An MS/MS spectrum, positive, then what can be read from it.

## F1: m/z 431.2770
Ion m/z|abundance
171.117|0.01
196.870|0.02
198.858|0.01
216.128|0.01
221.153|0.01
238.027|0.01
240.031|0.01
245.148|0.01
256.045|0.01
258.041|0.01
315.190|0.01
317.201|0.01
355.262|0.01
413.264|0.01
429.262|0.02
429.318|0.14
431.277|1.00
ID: Best ion formula, uncertain: C24H40NaO5+. Another ion of the same compound would help confirm this. RT 0.3 min.

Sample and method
Mass spectrometer: maXis
Method: LC-MS/MS, maXis Q-ToF, positive mode
Material: synthetic acyl ester mixture with fatty acid C18:0
Run type: standard
Dataset: Synthetic mixtures of acyl esters
Tags: acyl esters, lipid
Repository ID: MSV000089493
